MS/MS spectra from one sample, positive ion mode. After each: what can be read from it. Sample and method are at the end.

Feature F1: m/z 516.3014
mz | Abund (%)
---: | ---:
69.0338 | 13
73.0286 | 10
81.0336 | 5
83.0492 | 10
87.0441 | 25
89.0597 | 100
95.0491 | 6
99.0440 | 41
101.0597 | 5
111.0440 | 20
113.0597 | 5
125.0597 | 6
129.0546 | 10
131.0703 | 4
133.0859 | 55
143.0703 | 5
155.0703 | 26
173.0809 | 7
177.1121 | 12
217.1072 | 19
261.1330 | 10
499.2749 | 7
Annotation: Tentative composition C22H46NO12+. Eluted at 2.7 min.
Annotated peaks: 499.2749: C22H43O12+ (NH3 lost) | 261.1330: C12H21O6+ | 217.1072: C10H17O5+ | 177.1121: C8H17O4+ | 173.0809: C8H13O4+ | 155.0703: C8H11O3+ | 143.0703: C7H11O3+ | 129.0546: C6H9O3+ | 125.0597: C7H9O2+ | 113.0597: C6H9O2+ | 111.0440: C6H7O2+ | 101.0597: C5H9O2+ | 99.0440: C5H7O2+ | 95.0491: C6H7O+ | 89.0597: C4H9O2+ | 87.0441: C4H7O2+ | 83.0492: C5H7O+ | 81.0336: C5H5O+ | 73.0286: C3H5O2+ | 69.0338: C4H5O+
Candidates for C22H42O12 [M+NH4]+, with the chance of each: OCCOCCOCCOCCOC1COC2C(OCCOCCOCCOCCO)COC12, p=0.28 | O=C(CCCCC(=O)OCCOCCOCCOCCO)OCCOCCOCCOCCO, p=0.06 | OCCOCCOCCOCCOCCOC1COC2C(OCCOCCOCCO)COC12 (in silico), p=0.03 | not listed, p=0.63

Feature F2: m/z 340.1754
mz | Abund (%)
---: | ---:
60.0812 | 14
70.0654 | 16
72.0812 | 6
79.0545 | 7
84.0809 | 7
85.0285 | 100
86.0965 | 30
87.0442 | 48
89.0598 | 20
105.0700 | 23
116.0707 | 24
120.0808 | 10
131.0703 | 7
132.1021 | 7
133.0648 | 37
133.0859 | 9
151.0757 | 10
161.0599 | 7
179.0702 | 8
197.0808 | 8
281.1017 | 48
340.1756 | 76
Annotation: Tentatively the lipid CAR 10:4;O2 (C17H25NO6, [M+H]+). Eluted at 2.7 min.
Annotated peaks: 340.1756: C17H26NO6+ precursor | 281.1017: C14H17O6+ (C3H9N lost) | 197.0808: C10H13O4+ (C7H13NO2 lost) | 179.0702: C10H11O3+ (C7H15NO3 lost) | 161.0599: C10H9O2+ (C7H17NO4 lost) | 151.0757: C9H11O2+ (C8H15NO4 lost) | 133.0648: C9H9O+ | 132.1021: C6H14NO2+ | 131.0703: C6H11O3+ | 120.0808: C8H10N+ | 116.0707: C5H10NO2+ | 105.0700: C8H9+ | 89.0598: C4H9O2+ | 87.0442: C4H7O2+ | 86.0965: C5H12N+ | 85.0285: C4H5O2+ | 84.0809: C5H10N+ | 79.0545: C6H7+ | 72.0812: C4H10N+ | 70.0654: C4H8N+ | 60.0812: C3H10N+

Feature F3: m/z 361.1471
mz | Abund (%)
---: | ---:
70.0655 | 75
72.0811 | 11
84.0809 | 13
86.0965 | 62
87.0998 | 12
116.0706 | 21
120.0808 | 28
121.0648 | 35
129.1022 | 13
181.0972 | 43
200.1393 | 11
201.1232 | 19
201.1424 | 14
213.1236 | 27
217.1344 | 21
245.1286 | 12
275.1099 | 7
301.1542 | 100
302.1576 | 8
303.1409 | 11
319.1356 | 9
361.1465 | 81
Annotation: Low-mass fragments fit 129.1022 C6H13N2O+, 121.0648 C8H9O+, 120.0808 C8H10N+, 116.0706 C5H10NO2+, 86.0965 C5H12N+, 84.0809 C5H10N+, 72.0811 C4H10N+, 70.0655 C4H8N+. Possible markers: 120.0808 (phenylalanine immonium), 86.0965 (leucine or isoleucine immonium), 70.0655 (proline immonium). Eluted at 2.7 min.

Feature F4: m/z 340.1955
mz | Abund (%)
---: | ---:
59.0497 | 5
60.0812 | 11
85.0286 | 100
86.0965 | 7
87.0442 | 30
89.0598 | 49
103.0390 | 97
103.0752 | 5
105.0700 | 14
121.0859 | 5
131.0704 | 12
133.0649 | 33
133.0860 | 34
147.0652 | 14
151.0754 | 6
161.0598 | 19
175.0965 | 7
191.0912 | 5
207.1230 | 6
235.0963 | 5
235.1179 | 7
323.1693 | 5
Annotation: Tentatively 1,4,7,10,13,16,19-heptaoxacyclohenicosan-2-one, O=C1COCCOCCOCCOCCOCCOCCO1 (C14H26O8, [M+NH4]+). Eluted at 2.6 min.
Annotated peaks: 323.1693: C14H27O8+ (NH3 lost) | 235.1179: C10H19O6+ (C4H11NO2 lost) | 207.1230: C9H19O5+ (C5H11NO3 lost) | 191.0912: C8H15O5+ (C6H15NO3 lost) | 175.0965: C8H15O4+ (C6H15NO4 lost) | 161.0598: C10H9O2+ (C4H21NO6 lost) | 151.0754: C9H11O2+ (C5H19NO6 lost) | 147.0652: C6H11O4+ (C8H19NO4 lost) | 133.0649: C9H9O+ | 131.0704: C6H11O3+ | 121.0859: C5H13O3+ | 105.0700: C8H9+ | 103.0752: C5H11O2+ | 103.0390: C4H7O3+ | 89.0598: C4H9O2+ | 87.0442: C4H7O2+ | 85.0286: C4H5O2+ | 59.0497: C3H7O+
Candidates for C14H26O8 [M+NH4]+, with the chance of each: 1,4,7,10,13,16,19-heptaoxacyclohenicosan-2-one, O=C1COCCOCCOCCOCCOCCOCCO1, p=0.53 | not listed, p=0.47

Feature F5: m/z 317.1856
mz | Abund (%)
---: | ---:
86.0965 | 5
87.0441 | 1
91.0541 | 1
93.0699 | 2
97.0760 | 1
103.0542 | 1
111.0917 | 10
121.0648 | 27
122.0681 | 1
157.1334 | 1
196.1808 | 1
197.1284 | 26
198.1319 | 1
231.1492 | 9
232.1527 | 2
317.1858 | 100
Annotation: Tentative composition C18H25N2O3+. Eluted at 2.7 min.
Annotated peaks: 317.1858: C18H25N2O3+ precursor | 231.1492: C14H19N2O+ (C4H6O2 lost) | 197.1284: C10H17N2O2+ (C8H8O lost) | 121.0648: C8H9O+ (C10H16N2O2 lost) | 111.0917: C6H11N2+ | 93.0699: C7H9+ | 87.0441: C4H7O2+ | 86.0965: C5H12N+

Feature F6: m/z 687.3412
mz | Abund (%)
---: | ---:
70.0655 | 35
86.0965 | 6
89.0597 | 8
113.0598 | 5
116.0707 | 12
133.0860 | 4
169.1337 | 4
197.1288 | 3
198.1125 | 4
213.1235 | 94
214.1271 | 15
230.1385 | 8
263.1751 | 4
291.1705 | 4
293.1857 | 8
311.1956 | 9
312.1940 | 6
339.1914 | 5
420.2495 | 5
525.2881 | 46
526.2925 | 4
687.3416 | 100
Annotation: Mass differences fit C6H10O5 to 525.2881. Low-mass fragments fit 116.0707 C5H10NO2+, 113.0598 C6H9O2+, 89.0597 C4H9O2+, 86.0965 C5H12N+, 70.0655 C4H8N+. Possible markers: 70.0655 (proline immonium). Eluted at 2.7 min.

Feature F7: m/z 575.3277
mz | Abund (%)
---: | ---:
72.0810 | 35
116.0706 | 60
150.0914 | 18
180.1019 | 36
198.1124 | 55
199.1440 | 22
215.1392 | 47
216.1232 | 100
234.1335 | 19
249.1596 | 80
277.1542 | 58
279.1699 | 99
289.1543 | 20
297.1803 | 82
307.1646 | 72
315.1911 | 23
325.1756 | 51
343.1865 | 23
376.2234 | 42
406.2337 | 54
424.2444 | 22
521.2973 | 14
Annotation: Tentative composition C26H47N4O10+. Eluted at 2.6 min.
Annotated peaks: 521.2973: C26H41N4O7+ (3 H2O lost) | 424.2444: C21H34N3O6+ (C5H13NO4 lost) | 406.2337: C23H34O6+• | 376.2234: C22H32O5+• | 343.1865: C16H27N2O6+ | 325.1756: C16H25N2O5+ | 315.1911: C15H27N2O5+ | 307.1646: C16H23N2O4+ | 297.1803: C15H25N2O4+ | 289.1543: C16H21N2O3+ | 279.1699: C15H23N2O3+ | 277.1542: C15H21N2O3+ | 249.1596: C14H21N2O2+ | 234.1335: C10H20NO5+ | 216.1232: C10H18NO4+ | 215.1392: C10H19N2O3+ | 199.1440: C10H19N2O2+ | 198.1124: C10H16NO3+ | 180.1019: C10H14NO2+ | 150.0914: C9H12NO+ | 116.0706: C5H10NO2+ | 72.0810: C4H10N+

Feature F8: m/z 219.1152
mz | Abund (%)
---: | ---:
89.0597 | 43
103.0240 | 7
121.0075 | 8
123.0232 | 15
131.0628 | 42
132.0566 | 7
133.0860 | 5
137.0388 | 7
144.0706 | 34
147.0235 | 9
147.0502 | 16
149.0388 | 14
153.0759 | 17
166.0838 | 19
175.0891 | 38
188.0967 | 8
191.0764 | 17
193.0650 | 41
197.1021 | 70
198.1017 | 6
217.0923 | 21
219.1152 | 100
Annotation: Low-mass fragments fit 89.0597 C4H9O2+. Possible markers: 89.0597 (polyethylene glycol unit). Eluted at 2.6 min.

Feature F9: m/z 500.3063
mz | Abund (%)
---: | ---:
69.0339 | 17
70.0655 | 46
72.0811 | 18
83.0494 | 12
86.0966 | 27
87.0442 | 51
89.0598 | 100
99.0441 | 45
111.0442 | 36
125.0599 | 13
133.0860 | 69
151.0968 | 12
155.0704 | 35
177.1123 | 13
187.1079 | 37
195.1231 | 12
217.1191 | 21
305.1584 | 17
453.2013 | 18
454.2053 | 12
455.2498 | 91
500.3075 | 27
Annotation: Tentative composition C23H42N5O7+. This scan alone may not settle the call. Eluted at 2.6 min.
Annotated peaks: 500.3075: C23H42N5O7+ precursor | 455.2498: C21H35N4O7+ (C2H7N lost) | 217.1191: C9H17N2O4+ | 187.1079: C8H15N2O3+ | 177.1123: C8H17O4+ | 155.0704: C8H11O3+ | 151.0968: C6H15O4+ | 125.0599: C7H9O2+ | 111.0442: C6H7O2+ | 99.0441: C5H7O2+ | 89.0598: C4H9O2+ | 87.0442: C4H7O2+ | 86.0966: C5H12N+ | 83.0494: C5H7O+ | 72.0811: C4H10N+ | 70.0655: C4H8N+ | 69.0339: C4H5O+

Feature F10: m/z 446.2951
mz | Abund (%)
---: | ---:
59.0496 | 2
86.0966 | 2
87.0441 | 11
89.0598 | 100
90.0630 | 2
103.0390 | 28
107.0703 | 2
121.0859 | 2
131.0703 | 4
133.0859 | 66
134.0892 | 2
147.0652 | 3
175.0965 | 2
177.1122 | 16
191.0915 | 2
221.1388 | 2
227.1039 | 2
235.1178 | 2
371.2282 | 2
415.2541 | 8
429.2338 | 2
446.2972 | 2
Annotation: Ion C19H44NO10+, likely [M+NH4]+ of C19H40O10; structure open. Likely class: Organooxygen compounds. Eluted at 2.6 min.
Annotated peaks: 446.2972: C19H44NO10+ precursor | 415.2541: C18H39O10+ (CH5N lost) | 177.1122: C8H17O4+ | 131.0703: C6H11O3+ | 103.0390: C4H7O3+ | 89.0598: C4H9O2+ | 87.0441: C4H7O2+
Candidates for C19H40O10 [M+NH4]+, with the chance of each: nonaethylene glycol monomethyl ether, COCCOCCOCCOCCOCCOCCOCCOCCOCCO, p=0.30 | CC(O)COCCOCCOCCOCCOCCOCCOCCOCCO, p=0.03 | not listed, p=0.67

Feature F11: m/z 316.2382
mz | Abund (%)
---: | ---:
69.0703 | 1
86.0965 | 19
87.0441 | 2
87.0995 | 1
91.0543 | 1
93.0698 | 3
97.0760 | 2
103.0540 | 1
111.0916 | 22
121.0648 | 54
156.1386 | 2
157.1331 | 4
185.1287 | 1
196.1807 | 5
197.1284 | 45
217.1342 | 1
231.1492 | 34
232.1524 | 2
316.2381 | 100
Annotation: Tentative composition C19H30N3O+. Eluted at 2.7 min.
Annotated peaks: 316.2381: C19H30N3O+ precursor | 231.1492: C14H19N2O+ (C5H11N lost) | 196.1807: C11H22N3+ (C8H8O lost) | 157.1331: C8H17N2O+ (C11H13N lost) | 121.0648: C8H9O+ (C11H21N3 lost) | 111.0916: C6H11N2+ | 93.0698: C7H9+ | 86.0965: C5H12N+

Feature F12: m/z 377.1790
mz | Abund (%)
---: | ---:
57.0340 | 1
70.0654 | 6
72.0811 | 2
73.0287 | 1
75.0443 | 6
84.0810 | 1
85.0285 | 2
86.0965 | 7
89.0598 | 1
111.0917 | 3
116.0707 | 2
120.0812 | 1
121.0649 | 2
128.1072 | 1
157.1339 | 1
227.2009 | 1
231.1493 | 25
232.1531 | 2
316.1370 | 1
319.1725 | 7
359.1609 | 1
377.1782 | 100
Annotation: Low-mass fragments fit 157.1339 C8H17N2O+, 128.1072 C7H14NO+, 121.0649 C8H9O+, 116.0707 C5H10NO2+, 111.0917 C6H11N2+, 86.0965 C5H12N+, 85.0285 C4H5O2+, 84.0810 C5H10N+, 75.0443 C3H7O2+, 72.0811 C4H10N+, 70.0654 C4H8N+. Possible markers: 86.0965 (leucine or isoleucine immonium), 70.0654 (proline immonium). Eluted at 2.6 min.

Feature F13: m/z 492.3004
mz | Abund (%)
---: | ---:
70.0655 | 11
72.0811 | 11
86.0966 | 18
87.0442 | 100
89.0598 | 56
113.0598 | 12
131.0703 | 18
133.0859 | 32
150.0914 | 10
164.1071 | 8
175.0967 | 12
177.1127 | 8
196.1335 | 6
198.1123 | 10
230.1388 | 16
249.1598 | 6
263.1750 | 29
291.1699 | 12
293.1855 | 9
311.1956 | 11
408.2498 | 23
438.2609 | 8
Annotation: Tentative composition C20H46NO12+. Likely class: Organooxygen compounds. Eluted at 2.6 min.
Annotated peaks: 230.1388: C11H20NO4+ | 198.1123: C10H16NO3+ | 196.1335: C11H18NO2+ | 177.1127: C8H17O4+ | 175.0967: C8H15O4+ | 164.1071: C10H14NO+ | 150.0914: C9H12NO+ | 131.0703: C6H11O3+ | 113.0598: C6H9O2+ | 89.0598: C4H9O2+ | 87.0442: C4H7O2+
Candidates for C20H42O12 [M+NH4]+, with the chance of each: OCCOCCOCCOCCOCCOOCCOCCOCCOCCOCCO, p=0.33 | not listed, p=0.67

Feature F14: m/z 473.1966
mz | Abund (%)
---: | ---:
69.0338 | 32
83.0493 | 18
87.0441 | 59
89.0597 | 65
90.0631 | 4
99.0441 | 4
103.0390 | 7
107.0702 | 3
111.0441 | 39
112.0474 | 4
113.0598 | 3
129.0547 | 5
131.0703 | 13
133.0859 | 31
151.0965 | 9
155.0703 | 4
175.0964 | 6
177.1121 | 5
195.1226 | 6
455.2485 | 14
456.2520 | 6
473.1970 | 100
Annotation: Low-mass fragments fit 155.0703 C8H11O3+, 131.0703 C6H11O3+, 129.0547 C6H9O3+, 113.0598 C6H9O2+, 111.0441 C6H7O2+, 107.0702 C4H11O3+, 103.0390 C4H7O3+, 99.0441 C5H7O2+, 89.0597 C4H9O2+, 87.0441 C4H7O2+, 83.0493 C5H7O+, 69.0338 C4H5O+. Possible markers: 89.0597 (polyethylene glycol unit). Candidate ion formulas, none certain: C29H29O6+, score 0.27; C17H33N2O13+, score 0.13. Eluted at 2.7 min.

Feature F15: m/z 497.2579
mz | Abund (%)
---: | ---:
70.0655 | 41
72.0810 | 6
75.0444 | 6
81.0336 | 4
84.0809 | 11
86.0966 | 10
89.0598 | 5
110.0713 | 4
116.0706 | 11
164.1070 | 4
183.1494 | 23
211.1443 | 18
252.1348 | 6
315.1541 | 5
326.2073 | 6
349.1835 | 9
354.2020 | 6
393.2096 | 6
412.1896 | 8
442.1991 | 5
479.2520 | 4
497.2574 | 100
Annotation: Low-mass fragments fit 164.1070 C10H14NO+, 116.0706 C5H10NO2+, 110.0713 C5H8N3+, 89.0598 C4H9O2+, 86.0966 C5H12N+, 84.0809 C5H10N+, 81.0336 C5H5O+, 75.0444 C3H7O2+, 72.0810 C4H10N+, 70.0655 C4H8N+. Possible markers: 86.0966 (leucine or isoleucine immonium), 84.0809 (lysine or pipecolate immonium), 70.0655 (proline immonium). Eluted at 2.6 min.

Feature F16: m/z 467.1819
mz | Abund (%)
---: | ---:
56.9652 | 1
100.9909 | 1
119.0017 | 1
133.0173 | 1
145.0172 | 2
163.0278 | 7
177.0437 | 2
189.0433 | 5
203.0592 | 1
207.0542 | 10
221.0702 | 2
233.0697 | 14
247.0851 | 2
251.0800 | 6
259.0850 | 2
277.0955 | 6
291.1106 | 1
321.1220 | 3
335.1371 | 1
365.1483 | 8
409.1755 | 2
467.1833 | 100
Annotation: Candidate ion formulas, none certain: C22H28FN2O8+, score 0.11. Eluted at 2.6 min.

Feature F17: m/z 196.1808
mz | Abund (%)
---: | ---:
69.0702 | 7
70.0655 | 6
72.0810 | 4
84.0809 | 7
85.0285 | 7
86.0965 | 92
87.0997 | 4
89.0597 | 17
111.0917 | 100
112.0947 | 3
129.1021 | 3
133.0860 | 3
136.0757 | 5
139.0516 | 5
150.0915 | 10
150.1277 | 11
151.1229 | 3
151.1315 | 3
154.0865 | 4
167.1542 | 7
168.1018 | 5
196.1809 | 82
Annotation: Tentative composition C11H22N3+. Eluted at 2.6 min.
Annotated peaks: 196.1809: C11H22N3+ precursor | 167.1542: C10H19N2+ (CH3N lost) | 150.1277: C10H16N+ (CH6N2 lost) | 111.0917: C6H11N2+ (C5H11N lost) | 86.0965: C5H12N+ (C6H10N2 lost) | 84.0809: C5H10N+ (C6H12N2 lost) | 72.0810: C4H10N+ (C7H12N2 lost) | 70.0655: C4H8N+ (C7H14N2 lost) | 69.0702: C5H9+ (C6H13N3 lost)
Candidates for C11H21N3 [M+H]+, with the chance of each: di(piperidin-1-yl)methanimine, N=C(N1CCCCC1)N1CCCCC1, p=0.23 | not listed, p=0.77

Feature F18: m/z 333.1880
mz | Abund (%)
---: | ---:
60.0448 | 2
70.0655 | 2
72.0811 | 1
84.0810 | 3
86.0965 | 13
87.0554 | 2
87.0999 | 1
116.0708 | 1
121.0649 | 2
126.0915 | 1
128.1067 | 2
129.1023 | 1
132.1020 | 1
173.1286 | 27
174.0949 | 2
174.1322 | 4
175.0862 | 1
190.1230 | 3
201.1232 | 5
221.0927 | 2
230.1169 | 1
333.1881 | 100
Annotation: Low-mass fragments fit 173.1286 C8H17N2O2+, 121.0649 C8H9O+, 87.0554 C3H7N2O+, 86.0965 C5H12N+, 84.0810 C5H10N+, 70.0655 C4H8N+, 60.0448 C2H6NO+. Possible markers: 86.0965 (leucine or isoleucine immonium). Eluted at 2.7 min.

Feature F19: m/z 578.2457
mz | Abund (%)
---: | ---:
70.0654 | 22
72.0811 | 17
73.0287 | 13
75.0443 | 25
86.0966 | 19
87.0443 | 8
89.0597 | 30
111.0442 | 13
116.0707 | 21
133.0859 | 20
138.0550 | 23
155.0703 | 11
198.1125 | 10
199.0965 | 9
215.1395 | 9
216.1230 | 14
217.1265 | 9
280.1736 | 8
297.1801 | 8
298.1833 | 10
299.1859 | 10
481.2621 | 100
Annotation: Tentative composition C20H45NNaO14S+. Another ion of the same compound would help confirm this. Eluted at 2.6 min.
Annotated peaks: 481.2621: C20H42NaO11+ (H3NO3S lost) | 299.1859: C16H27O5+ | 298.1833: C16H28NO2S+ | 280.1736: C16H26NOS+ | 217.1265: C11H21O2S+ | 216.1230: C10H18NO4+ | 199.0965: C10H15O4+ | 198.1125: C10H16NO3+ | 155.0703: C8H11O3+ | 138.0550: C7H8NO2+ | 116.0707: C5H10NO2+ | 111.0442: C6H7O2+ | 89.0597: C4H9O2+ | 87.0443: C4H7O2+ | 86.0966: C5H12N+ | 75.0443: C3H7O2+ | 73.0287: C3H5O2+ | 72.0811: C4H10N+ | 70.0654: C4H8N+

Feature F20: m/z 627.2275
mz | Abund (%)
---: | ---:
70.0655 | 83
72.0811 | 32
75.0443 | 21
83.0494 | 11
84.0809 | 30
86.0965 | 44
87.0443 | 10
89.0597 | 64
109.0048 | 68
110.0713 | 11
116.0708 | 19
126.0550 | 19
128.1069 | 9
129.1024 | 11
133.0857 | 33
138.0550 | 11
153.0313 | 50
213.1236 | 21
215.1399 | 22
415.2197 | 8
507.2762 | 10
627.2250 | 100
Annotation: Low-mass fragments fit 138.0550 C7H8NO2+, 129.1024 C6H13N2O+, 128.1069 C7H14NO+, 126.0550 C6H8NO2+, 116.0708 C5H10NO2+, 110.0713 C5H8N3+, 89.0597 C4H9O2+, 87.0443 C4H7O2+, 86.0965 C5H12N+, 84.0809 C5H10N+, 83.0494 C5H7O+, 75.0443 C3H7O2+, 72.0811 C4H10N+, 70.0655 C4H8N+. Possible markers: 89.0597 (polyethylene glycol unit), 86.0965 (leucine or isoleucine immonium), 84.0809 (lysine or pipecolate immonium). Eluted at 2.7 min.

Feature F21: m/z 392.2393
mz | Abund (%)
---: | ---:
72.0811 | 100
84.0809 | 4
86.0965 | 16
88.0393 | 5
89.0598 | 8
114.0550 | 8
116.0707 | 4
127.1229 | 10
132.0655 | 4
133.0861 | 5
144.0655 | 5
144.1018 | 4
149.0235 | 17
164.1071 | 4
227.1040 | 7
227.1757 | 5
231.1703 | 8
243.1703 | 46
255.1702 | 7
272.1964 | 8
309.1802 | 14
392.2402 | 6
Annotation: Low-mass fragments fit 127.1229 C7H15N2+, 114.0550 C5H8NO2+, 89.0598 C4H9O2+, 86.0965 C5H12N+, 72.0811 C4H10N+. Possible markers: 86.0965 (leucine or isoleucine immonium). Candidate ion formulas, none certain: C17H34N3O7+, score 0.48. Eluted at 2.6 min.

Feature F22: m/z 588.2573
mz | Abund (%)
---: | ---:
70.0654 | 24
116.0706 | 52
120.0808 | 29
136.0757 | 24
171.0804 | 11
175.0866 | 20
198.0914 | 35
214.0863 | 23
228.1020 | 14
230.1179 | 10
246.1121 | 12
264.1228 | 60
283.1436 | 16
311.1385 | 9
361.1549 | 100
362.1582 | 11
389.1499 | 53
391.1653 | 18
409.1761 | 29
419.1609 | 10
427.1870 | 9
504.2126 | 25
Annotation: Ion C29H38N3O10+, likely [M+H]+ of C29H37N3O10; structure open. Eluted at 2.6 min.
Annotated peaks: 504.2126: C28H30N3O6+ (CH8O4 lost) | 427.1870: C23H27N2O6+ (C6H11NO4 lost) | 409.1761: C23H25N2O5+ (C6H13NO5 lost) | 391.1653: C23H23N2O4+ (C6H15NO6 lost) | 361.1549: C22H21N2O3+ | 311.1385: C18H19N2O3+ | 283.1436: C17H19N2O2+ | 264.1228: C14H18NO4+ | 246.1121: C14H16NO3+ | 230.1179: C14H16NO2+ | 228.1020: C14H14NO2+ | 214.0863: C13H12NO2+ | 198.0914: C13H12NO+ | 175.0866: C10H11N2O+ | 171.0804: C12H11O+ | 136.0757: C8H10NO+ | 120.0808: C8H10N+ | 116.0706: C5H10NO2+ | 70.0654: C4H8N+
Candidates for C29H37N3O10 [M+H]+, with the chance of each: O=C(NC(Cc1ccc(O)cc1)C(=O)N1CCCC1C(=O)O)C(Cc1ccccc1)NCC(=O)C(O)C(O)C(O)CO (in silico), p=0.11 | not listed, p=0.89

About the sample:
Organism or sample type: Homo sapiens
MS platform: Q Exactive
Study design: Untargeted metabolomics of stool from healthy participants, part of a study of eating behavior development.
Material: stool
Clinical group: healthy
Method: C18 RP-UHPLC, Q Exactive, positive mode
Extract: ethanol-water (9:1)
Dataset: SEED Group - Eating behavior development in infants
Tags: Metabolomics
